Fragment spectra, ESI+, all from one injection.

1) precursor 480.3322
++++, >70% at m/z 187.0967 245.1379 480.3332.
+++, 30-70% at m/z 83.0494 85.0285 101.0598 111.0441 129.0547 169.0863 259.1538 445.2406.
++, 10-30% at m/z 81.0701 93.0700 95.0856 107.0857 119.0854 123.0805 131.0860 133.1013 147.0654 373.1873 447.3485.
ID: Best ion formula, uncertain: C27H46NO6+. Observed at 462 s.
Fragment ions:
81.0701 = C6H9+
83.0494 = C5H7O+
85.0285 = C4H5O2+
93.0700 = C7H9+
95.0856 = C7H11+
101.0598 = C5H9O2+
107.0857 = C8H11+
111.0441 = C6H7O2+
119.0854 = C9H11+
123.0805 = C8H11O+
129.0547 = C6H9O3+
131.0860 = C10H11+
133.1013 = C10H13+
147.0654 = C6H11O4+
169.0863 = C9H13O3+
187.0967 = C9H15O4+
245.1379 = C12H21O5+
259.1538 = C13H23O5+
480.3332 = C27H46NO6+ precursor

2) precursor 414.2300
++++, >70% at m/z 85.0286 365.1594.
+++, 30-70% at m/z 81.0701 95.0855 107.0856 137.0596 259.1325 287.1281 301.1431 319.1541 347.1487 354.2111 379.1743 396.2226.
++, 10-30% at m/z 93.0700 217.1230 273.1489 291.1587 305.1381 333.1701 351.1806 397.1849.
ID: Small ions: 107.0856 C8H11+, 95.0855 C7H11+, 93.0700 C7H9+, 85.0286 C4H5O2+, 81.0701 C6H9+. No confident formula. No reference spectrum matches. Observed at 470 s.

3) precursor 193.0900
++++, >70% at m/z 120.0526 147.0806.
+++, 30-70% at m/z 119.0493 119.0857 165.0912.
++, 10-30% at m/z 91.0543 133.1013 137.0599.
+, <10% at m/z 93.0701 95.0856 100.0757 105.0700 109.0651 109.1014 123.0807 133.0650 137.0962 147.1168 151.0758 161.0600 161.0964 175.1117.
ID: Small ions: 147.1168 C11H15+. No confident formula. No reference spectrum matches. Observed at 485 s.

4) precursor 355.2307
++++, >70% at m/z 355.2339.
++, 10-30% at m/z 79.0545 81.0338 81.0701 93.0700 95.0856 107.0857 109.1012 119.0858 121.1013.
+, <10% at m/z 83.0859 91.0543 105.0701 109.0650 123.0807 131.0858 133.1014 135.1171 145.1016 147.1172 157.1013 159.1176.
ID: Small ions: 147.1172 C11H15+, 145.1016 C11H13+, 135.1171 C10H15+, 133.1014 C10H13+, 131.0858 C10H11+, 123.0807 C8H11O+, 121.1013 C9H13+, 119.0858 C9H11+, 109.1012 C8H13+, 109.0650 C7H9O+, 107.0857 C8H11+, 105.0701 C8H9+, 95.0856 C7H11+, 93.0700 C7H9+, 91.0543 C7H7+, 83.0859 C6H11+, 81.0701 C6H9+, 81.0338 C5H5O+, 79.0545 C6H7+. Ranked ion formulas (unconfirmed): C20H35O3S+ (score 0.45, explains 96%). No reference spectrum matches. Observed at 490 s.

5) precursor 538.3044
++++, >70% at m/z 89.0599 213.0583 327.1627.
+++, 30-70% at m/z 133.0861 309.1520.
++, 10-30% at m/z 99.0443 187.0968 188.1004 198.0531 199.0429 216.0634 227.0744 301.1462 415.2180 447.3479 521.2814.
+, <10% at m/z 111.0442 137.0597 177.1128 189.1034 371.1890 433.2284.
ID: Small ions: 133.0861 C6H13O3+, 111.0442 C6H7O2+, 99.0443 C5H7O2+, 89.0599 C4H9O2+. No confident formula. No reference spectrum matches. Observed at 491 s.

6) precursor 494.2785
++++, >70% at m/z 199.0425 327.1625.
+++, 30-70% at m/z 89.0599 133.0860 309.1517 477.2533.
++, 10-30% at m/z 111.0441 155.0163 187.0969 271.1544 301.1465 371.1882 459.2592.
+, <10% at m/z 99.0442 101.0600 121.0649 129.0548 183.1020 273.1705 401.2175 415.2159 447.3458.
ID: Best ion formula, uncertain: C23H44NO8S+. Observed at 494 s.
Fragment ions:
89.0599 = C4H9O2+
99.0442 = C5H7O2+
101.0600 = C5H9O2+
111.0441 = C6H7O2+
121.0649 = C8H9O+
129.0548 = C6H9O3+
133.0860 = C6H13O3+
155.0163 = C7H7O2S+
183.1020 = C10H15O3+
187.0969 = C9H15O4+
199.0425 = C9H11O3S+
271.1544 = C14H23O5+
273.1705 = C14H25O5+
301.1465 = C15H25O4S+
401.2175 = C20H33O8+ (C3H11NS lost)
415.2159 = C21H35O6S+ (C2H9NO2 lost)
477.2533 = C23H41O8S+ (NH3 lost)

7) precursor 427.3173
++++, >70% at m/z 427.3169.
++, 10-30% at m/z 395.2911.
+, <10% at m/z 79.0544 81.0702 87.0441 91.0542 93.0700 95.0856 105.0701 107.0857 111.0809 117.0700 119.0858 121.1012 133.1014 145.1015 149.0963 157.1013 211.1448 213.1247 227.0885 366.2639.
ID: Precursor loses CH4O to 395.2911. Ranked ion formulas (unconfirmed): C23H43N2O5+ (score 0.64, explains 90%). The first would be C23H42N2O5 as [M+H]+. Assuming C23H43N2O5+: main product ions: 395.2911 C22H39N2O4+, 366.2639 C21H36NO4+, 211.1448 C11H19N2O2+, 157.1013 C12H13+, 149.0963 C10H13O+, 145.1015 C11H13+, 133.1014 C10H13+, 121.1012 C9H13+, 119.0858 C9H11+, 117.0700 C9H9+, 111.0809 C7H11O+, 107.0857 C8H11+, 105.0701 C8H9+, 95.0856 C7H11+, 93.0700 C7H9+, 91.0542 C7H7+, 87.0441 C4H7O2+, 81.0702 C6H9+, 79.0544 C6H7+. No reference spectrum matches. Observed at 496 s.

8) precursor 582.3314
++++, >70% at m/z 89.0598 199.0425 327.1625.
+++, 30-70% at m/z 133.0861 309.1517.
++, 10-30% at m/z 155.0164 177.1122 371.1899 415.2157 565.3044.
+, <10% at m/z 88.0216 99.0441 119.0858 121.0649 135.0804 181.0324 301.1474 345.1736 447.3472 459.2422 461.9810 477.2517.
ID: Best ion formula, uncertain: C27H52NO10S+. Observed at 498 s.
Fragment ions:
88.0216 = C3H6NS+
89.0598 = C4H9O2+
99.0441 = C5H7O2+
119.0858 = C9H11+
121.0649 = C8H9O+
133.0861 = C6H13O3+
135.0804 = C9H11O+
155.0164 = C7H7O2S+
177.1122 = C8H17O4+
181.0324 = C9H9O2S+
199.0425 = C9H11O3S+
301.1474 = C15H25O4S+
309.1517 = C17H25O3S+
345.1736 = C17H29O5S+
477.2517 = C23H41O8S+
565.3044 = C27H49O10S+ (NH3 lost)

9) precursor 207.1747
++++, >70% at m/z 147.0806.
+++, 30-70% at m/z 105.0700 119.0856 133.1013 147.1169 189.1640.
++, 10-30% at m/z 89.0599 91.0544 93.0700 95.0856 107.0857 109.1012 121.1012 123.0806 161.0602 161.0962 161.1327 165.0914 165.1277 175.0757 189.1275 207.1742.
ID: Ion formula C14H23O+; adduct and structure open. Observed at 499 s.
Fragment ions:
91.0544 = C7H7+
93.0700 = C7H9+
95.0856 = C7H11+
105.0700 = C8H9+
107.0857 = C8H11+
109.1012 = C8H13+ (C6H10O lost)
119.0856 = C9H11+ (C5H12O lost)
121.1012 = C9H13+ (C5H10O lost)
123.0806 = C8H11O+ (C6H12 lost)
133.1013 = C10H13+ (C4H10O lost)
147.1169 = C11H15+ (C3H8O lost)
161.1327 = C12H17+ (C2H6O lost)
165.1277 = C11H17O+ (C3H6 lost)
189.1640 = C14H21+ (H2O lost)
207.1742 = C14H23O+ precursor

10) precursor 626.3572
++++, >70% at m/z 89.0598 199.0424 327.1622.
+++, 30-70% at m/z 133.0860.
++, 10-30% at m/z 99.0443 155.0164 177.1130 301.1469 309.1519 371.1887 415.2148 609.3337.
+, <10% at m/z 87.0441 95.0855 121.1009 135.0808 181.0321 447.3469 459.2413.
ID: Small ions: 135.0808 C9H11O+, 133.0860 C6H13O3+, 99.0443 C5H7O2+, 89.0598 C4H9O2+, 87.0441 C4H7O2+. No confident formula. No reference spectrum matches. Observed at 499 s.

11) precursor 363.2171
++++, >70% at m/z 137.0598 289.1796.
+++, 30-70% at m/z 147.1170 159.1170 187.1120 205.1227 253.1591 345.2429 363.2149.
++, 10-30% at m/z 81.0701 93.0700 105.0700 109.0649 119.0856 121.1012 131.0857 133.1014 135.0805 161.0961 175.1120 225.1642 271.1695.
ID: Best ion formula, uncertain: C21H31O5+. The call may need more than this one scan. Observed at 500 s.
Fragment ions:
81.0701 = C6H9+
93.0700 = C7H9+
105.0700 = C8H9+
109.0649 = C7H9O+
119.0856 = C9H11+
121.1012 = C9H13+
131.0857 = C10H11+
133.1014 = C10H13+
135.0805 = C9H11O+
137.0598 = C8H9O2+
147.1170 = C11H15+
159.1170 = C12H15+
161.0961 = C11H13O+
175.1120 = C12H15O+
187.1120 = C13H15O+
205.1227 = C13H17O2+
225.1642 = C17H21+
253.1591 = C18H21O+
271.1695 = C18H23O2+ (C3H8O3 lost)
289.1796 = C18H25O3+ (C3H6O2 lost)
363.2149 = C21H31O5+ precursor

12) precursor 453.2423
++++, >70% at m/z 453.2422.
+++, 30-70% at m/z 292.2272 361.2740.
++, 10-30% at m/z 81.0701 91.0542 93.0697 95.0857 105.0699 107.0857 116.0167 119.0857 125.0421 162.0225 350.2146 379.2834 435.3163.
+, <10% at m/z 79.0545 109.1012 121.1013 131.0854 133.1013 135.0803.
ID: Ranked ion formulas (unconfirmed): C23H37N2O5S+ (score 0.68, explains 91%). Assuming C23H37N2O5S+: assigned ions: 361.2740 C23H37O3+, 350.2146 C20H32NO2S+, 292.2272 C18H30NO2+, 162.0225 C5H8NO3S+, 135.0803 C9H11O+, 133.1013 C10H13+, 131.0854 C10H11+, 125.0421 C7H9S+, 121.1013 C9H13+, 119.0857 C9H11+, 116.0167 C4H6NOS+, 109.1012 C8H13+, 107.0857 C8H11+, 105.0699 C8H9+, 95.0857 C7H11+, 93.0697 C7H9+, 91.0542 C7H7+, 81.0701 C6H9+, 79.0545 C6H7+. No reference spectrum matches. Observed at 503 s.

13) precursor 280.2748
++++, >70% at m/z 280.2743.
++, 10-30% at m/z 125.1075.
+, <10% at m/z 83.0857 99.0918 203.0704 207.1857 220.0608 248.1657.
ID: Best ion formula, uncertain: C17H34N3+. Observed at 519 s.
Fragment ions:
83.0857 = C6H11+
99.0918 = C5H11N2+
125.1075 = C7H13N2+
207.1857 = C13H23N2+ (C4H11N lost)
280.2743 = C17H34N3+ precursor

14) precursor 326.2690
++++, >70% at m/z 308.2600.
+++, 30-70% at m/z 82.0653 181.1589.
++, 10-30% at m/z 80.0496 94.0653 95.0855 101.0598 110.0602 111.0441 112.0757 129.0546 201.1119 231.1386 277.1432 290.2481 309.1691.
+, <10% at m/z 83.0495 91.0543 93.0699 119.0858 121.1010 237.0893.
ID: Ion formula C19H36NO3+; adduct and structure open. Observed at 533 s.
Fragment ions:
80.0496 = C5H6N+
82.0653 = C5H8N+
83.0495 = C5H7O+
91.0543 = C7H7+
93.0699 = C7H9+
94.0653 = C6H8N+
95.0855 = C7H11+
101.0598 = C5H9O2+
110.0602 = C6H8NO+
111.0441 = C6H7O2+
112.0757 = C6H10NO+
119.0858 = C9H11+
121.1010 = C9H13+
129.0546 = C6H9O3+
181.1589 = C12H21O+
290.2481 = C19H32NO+ (2 H2O lost)

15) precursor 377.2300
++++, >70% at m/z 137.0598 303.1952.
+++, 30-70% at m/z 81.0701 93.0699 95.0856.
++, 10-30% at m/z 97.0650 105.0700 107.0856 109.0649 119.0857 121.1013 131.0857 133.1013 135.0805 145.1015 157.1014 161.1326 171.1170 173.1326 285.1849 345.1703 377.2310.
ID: Best ion formula, uncertain: C20H34NaO5+. Observed at 538 s.
Fragment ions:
81.0701 = C6H9+
93.0699 = C7H9+
95.0856 = C7H11+
97.0650 = C6H9O+
105.0700 = C8H9+
107.0856 = C8H11+
109.0649 = C7H9O+
119.0857 = C9H11+
121.1013 = C9H13+
131.0857 = C10H11+
133.1013 = C10H13+
135.0805 = C9H11O+
137.0598 = C8H9O2+
145.1015 = C11H13+
157.1014 = C12H13+
161.1326 = C12H17+
171.1170 = C13H15+
173.1326 = C13H17+
285.1849 = C19H25O2+ (CH9NaO3 lost)
303.1952 = C19H27O3+ (CH7NaO2 lost)
377.2310 = C20H34NaO5+ precursor

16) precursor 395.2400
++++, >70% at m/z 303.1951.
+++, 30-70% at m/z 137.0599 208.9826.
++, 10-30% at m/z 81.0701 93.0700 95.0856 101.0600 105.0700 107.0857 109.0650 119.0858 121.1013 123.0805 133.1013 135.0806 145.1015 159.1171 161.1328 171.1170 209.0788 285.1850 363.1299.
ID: Small ions: 171.1170 C13H15+, 161.1328 C12H17+, 159.1171 C12H15+, 145.1015 C11H13+, 135.0806 C9H11O+, 133.1013 C10H13+, 123.0805 C8H11O+, 121.1013 C9H13+, 119.0858 C9H11+, 109.0650 C7H9O+, 107.0857 C8H11+, 105.0700 C8H9+, 101.0600 C5H9O2+, 95.0856 C7H11+, 93.0700 C7H9+, 81.0701 C6H9+. No confident formula. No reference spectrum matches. Observed at 539 s.

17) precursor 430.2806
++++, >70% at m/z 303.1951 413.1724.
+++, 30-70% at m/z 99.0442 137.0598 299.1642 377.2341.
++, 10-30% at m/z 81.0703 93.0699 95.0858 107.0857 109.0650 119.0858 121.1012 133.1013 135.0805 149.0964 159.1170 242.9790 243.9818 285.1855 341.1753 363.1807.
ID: Best ion formula, uncertain: C22H40NO7+. The call may need more than this one scan. Observed at 539 s.
Fragment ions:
81.0703 = C6H9+
93.0699 = C7H9+
95.0858 = C7H11+
99.0442 = C5H7O2+
107.0857 = C8H11+
109.0650 = C7H9O+
119.0858 = C9H11+
121.1012 = C9H13+
133.1013 = C10H13+
135.0805 = C9H11O+
137.0598 = C8H9O2+
149.0964 = C10H13O+
159.1170 = C12H15+
285.1855 = C19H25O2+
299.1642 = C19H23O3+
303.1951 = C19H27O3+

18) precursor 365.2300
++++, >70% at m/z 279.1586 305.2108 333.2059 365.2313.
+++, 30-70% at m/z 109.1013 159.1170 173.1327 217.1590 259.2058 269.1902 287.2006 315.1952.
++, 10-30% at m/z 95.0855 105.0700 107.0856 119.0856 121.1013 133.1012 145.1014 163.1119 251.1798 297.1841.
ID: Small ions: 173.1327 C13H17+, 163.1119 C11H15O+, 159.1170 C12H15+, 145.1014 C11H13+, 133.1012 C10H13+, 121.1013 C9H13+, 119.0856 C9H11+, 109.1013 C8H13+, 107.0856 C8H11+, 105.0700 C8H9+, 95.0855 C7H11+. No confident formula. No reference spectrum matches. Observed at 546 s.

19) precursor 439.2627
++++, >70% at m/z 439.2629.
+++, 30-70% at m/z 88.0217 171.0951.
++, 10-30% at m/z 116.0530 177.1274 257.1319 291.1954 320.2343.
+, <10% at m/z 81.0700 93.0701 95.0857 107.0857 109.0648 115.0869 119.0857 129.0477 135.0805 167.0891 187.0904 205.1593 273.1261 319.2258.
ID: Ranked ion formulas (unconfirmed): C23H39N2O4S+ (score 0.75, explains 100%). The first would be C23H38N2O4S as [M+H]+. Assuming C23H39N2O4S+: assigned ions: 319.2258 C20H31O3+, 291.1954 C18H27O3+, 273.1261 C12H21N2O3S+, 257.1319 C12H21N2O2S+, 205.1593 C14H21O+, 187.0904 C8H15N2OS+, 177.1274 C12H17O+, 171.0951 C8H15N2S+, 167.0891 C10H15S+, 135.0805 C9H11O+, 129.0477 C5H9N2S+, 119.0857 C9H11+, 116.0530 C5H10NS+, 115.0869 C5H11N2O+, 109.0648 C7H9O+, 107.0857 C8H11+, 95.0857 C7H11+, 93.0701 C7H9+, 88.0217 C3H6NS+, 81.0700 C6H9+. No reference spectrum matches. Observed at 551 s.

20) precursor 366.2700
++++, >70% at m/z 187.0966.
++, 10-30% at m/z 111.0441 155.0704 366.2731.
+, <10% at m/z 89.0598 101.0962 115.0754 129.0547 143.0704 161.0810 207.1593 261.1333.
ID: Small ions: 155.0704 C8H11O3+, 143.0704 C7H11O3+, 115.0754 C6H11O2+, 111.0441 C6H7O2+. No confident formula. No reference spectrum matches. Observed at 557 s.

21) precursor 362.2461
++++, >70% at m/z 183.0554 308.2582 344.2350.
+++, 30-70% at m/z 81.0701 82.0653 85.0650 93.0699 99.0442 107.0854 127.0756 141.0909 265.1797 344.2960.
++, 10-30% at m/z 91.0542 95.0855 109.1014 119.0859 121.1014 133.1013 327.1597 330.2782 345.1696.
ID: Precursor loses H2O to 344.2350. Small ions: 141.0909 C8H13O2+, 133.1013 C10H13+, 127.0756 C7H11O2+, 121.1014 C9H13+, 119.0859 C9H11+, 109.1014 C8H13+, 107.0854 C8H11+, 99.0442 C5H7O2+, 95.0855 C7H11+, 93.0699 C7H9+, 91.0542 C7H7+, 85.0650 C5H9O+, 82.0653 C5H8N+, 81.0701 C6H9+. No confident formula. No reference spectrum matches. Observed at 558 s.

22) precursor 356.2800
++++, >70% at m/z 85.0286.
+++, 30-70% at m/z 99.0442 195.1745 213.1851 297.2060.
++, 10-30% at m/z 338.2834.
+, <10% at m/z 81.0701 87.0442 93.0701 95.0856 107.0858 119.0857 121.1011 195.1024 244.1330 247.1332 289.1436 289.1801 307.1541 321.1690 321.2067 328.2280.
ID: Best ion formula, uncertain: C20H38NO4+. Observed at 564 s.
Fragment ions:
81.0701 = C6H9+
85.0286 = C4H5O2+
87.0442 = C4H7O2+
93.0701 = C7H9+
95.0856 = C7H11+
99.0442 = C5H7O2+
107.0858 = C8H11+
119.0857 = C9H11+
121.1011 = C9H13+
195.1024 = C11H15O3+
195.1745 = C13H23O+
213.1851 = C13H25O2+
297.2060 = C17H29O4+ (C3H9N lost)

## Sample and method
Source given for the study: environmental samples
Mass spectrometer: Q Exactive
Preparation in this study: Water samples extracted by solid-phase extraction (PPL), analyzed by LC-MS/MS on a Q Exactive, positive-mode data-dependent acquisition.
Setting: coral reef, Moorea
Extract: solid-phase extraction (PPL)
Material: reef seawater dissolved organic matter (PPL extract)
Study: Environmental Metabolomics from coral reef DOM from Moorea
